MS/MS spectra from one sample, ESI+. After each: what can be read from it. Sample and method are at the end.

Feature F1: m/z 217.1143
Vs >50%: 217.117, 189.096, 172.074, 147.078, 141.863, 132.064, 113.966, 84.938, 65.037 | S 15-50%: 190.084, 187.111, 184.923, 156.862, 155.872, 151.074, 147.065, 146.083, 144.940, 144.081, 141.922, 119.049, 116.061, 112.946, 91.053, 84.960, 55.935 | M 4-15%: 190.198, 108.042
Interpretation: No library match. No formula scored well.

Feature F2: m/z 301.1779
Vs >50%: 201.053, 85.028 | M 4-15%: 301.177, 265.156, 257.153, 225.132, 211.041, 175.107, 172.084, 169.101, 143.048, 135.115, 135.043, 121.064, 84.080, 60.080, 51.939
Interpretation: Best ion formula, uncertain: C19H25O3+. This spectrum alone may not be enough to confirm it.

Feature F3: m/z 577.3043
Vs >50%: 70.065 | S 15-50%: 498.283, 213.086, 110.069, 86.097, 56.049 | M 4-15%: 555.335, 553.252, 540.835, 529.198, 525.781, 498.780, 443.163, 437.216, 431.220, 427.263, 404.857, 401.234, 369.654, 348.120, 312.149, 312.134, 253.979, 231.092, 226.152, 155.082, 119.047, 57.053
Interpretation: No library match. No formula scored well. Small ions: 86.097 C5H12N+, 70.065 C4H8N+, 56.049 C3H6N+.

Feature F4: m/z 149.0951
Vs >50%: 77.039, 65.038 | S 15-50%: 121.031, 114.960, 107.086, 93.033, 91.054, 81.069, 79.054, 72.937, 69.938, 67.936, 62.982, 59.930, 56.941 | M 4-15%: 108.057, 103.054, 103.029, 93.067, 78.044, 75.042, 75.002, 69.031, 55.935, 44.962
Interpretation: Best ion formula, uncertain: C10H13O+.
Peak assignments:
  108.057: C7H8O+•
  107.086: C8H11+ (C2H2O lost)
  103.054: C8H7+ (C2H6O lost)
  93.033: C6H5O+ (C4H8 lost)
  91.054: C7H7+ (C3H6O lost)
  81.069: C6H9+ (C4H4O lost)
  79.054: C6H7+ (C4H6O lost)
  77.039: C6H5+ (C4H8O lost)
  65.038: C5H5+ (C5H8O lost)

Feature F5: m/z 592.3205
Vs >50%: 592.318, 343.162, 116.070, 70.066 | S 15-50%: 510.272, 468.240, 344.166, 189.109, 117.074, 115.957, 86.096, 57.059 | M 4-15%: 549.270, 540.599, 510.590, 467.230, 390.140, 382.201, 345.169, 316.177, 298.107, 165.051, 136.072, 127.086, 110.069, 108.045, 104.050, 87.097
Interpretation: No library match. No formula scored well. Small ions: 116.070 C5H10NO2+, 108.045 C6H6NO+, 104.050 C7H6N+, 86.096 C5H12N+, 70.066 C4H8N+.

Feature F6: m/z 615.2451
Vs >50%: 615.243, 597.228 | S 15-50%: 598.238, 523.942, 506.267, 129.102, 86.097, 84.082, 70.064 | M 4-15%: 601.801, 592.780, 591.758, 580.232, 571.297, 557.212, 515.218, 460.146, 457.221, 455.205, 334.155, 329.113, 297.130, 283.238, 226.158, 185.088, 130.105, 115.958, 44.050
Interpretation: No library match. No formula scored well. Small ions: 86.097 C5H12N+, 70.064 C4H8N+, 44.050 C2H6N+.

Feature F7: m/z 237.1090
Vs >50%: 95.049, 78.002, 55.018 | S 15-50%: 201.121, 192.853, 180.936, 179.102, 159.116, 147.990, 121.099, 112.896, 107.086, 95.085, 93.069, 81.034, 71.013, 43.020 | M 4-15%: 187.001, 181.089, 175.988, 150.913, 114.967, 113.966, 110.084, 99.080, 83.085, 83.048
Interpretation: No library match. No formula scored well. Small ions: 107.086 C8H11+, 95.085 C7H11+, 93.069 C7H9+, 83.085 C6H11+, 81.034 C5H5O+, 71.013 C3H3O2+, 55.018 C3H3O+.

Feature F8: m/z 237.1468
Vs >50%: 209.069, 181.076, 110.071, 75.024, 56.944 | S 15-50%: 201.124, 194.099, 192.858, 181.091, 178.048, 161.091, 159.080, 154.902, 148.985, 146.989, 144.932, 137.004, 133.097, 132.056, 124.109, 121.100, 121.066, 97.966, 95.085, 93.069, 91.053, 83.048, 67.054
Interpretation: Best ion formula, uncertain: C14H21O3+. This spectrum alone may not be enough to confirm it. Much of the strong signal is not assigned to this ion.

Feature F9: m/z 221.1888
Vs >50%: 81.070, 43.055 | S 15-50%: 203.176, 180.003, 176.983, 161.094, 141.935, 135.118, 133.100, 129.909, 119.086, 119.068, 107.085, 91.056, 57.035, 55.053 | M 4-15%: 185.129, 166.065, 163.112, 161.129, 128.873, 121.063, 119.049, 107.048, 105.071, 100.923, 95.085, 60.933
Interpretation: Best ion formula, uncertain: C15H25O+.

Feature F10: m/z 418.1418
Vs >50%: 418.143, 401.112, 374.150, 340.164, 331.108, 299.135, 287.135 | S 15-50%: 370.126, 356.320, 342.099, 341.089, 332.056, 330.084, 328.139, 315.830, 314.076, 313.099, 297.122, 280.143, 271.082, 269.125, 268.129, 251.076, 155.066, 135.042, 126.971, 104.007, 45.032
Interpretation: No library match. No formula scored well. Precursor loses NH3 to 401.112, CO2 to 374.150.

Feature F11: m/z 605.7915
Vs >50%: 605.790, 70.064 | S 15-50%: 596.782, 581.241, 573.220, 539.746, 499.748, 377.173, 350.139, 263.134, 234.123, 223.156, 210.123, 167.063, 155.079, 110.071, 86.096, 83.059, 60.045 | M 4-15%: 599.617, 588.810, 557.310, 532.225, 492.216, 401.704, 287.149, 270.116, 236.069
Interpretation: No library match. No formula scored well. Small ions: 86.096 C5H12N+, 70.064 C4H8N+, 60.045 C2H6NO+.

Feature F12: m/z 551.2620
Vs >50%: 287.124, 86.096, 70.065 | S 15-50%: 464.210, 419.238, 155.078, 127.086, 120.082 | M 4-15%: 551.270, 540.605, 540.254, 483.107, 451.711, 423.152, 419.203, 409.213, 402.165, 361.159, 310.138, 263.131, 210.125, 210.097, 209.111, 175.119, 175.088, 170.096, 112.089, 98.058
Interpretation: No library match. No formula scored well. Small ions: 170.096 C12H12N+, 120.082 C8H10N+, 86.096 C5H12N+, 70.065 C4H8N+.

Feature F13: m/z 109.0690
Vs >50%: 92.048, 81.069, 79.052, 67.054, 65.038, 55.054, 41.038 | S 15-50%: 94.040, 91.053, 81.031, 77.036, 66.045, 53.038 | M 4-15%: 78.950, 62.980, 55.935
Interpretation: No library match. No formula scored well.

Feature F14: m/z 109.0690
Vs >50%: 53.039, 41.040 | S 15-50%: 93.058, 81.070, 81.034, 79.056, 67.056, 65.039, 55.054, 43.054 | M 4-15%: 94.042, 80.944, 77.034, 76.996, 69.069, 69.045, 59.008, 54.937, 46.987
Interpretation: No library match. No formula scored well.

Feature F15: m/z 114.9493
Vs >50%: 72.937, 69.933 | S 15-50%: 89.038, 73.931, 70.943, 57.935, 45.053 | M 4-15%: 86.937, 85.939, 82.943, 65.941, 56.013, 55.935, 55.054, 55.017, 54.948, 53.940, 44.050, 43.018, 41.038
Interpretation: Reads as inorganic or metal-containing ion.

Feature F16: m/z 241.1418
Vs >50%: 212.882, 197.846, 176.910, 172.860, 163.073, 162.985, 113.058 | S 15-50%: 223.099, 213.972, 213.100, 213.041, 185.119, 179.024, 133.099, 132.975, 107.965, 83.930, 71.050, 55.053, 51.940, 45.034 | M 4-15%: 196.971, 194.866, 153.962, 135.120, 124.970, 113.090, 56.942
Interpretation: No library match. No formula scored well. Small ions: 55.053 C4H7+, 45.034 C2H5O+.

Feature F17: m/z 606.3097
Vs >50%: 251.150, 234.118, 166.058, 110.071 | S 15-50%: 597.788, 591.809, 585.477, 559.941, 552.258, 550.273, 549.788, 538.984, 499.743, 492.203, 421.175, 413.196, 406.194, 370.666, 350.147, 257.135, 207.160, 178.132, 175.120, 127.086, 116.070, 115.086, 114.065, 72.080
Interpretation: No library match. No formula scored well. Small ions: 116.070 C5H10NO2+, 115.086 C5H11N2O+, 114.065 C4H8N3O+, 72.080 C4H10N+.

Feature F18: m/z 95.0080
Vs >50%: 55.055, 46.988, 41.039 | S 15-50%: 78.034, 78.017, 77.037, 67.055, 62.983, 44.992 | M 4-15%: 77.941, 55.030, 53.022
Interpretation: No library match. No formula scored well.

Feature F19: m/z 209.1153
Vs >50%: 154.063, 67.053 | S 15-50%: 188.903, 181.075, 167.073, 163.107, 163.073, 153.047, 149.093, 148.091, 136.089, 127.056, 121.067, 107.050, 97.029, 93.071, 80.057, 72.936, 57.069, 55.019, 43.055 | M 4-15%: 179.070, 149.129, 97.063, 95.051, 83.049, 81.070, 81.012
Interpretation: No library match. No formula scored well. Precursor loses C2H6O to 163.073, C2H4O2 to 149.093. Small ions: 81.070 C6H9+, 57.069 C4H9+, 43.055 C3H7+.

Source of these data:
Sample origin: Homo sapiens
Mass spectrometer: 6545 Q-TOF LC/MS
Project: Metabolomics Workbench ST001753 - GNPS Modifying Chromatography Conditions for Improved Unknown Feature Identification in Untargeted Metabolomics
Keywords: GNPS
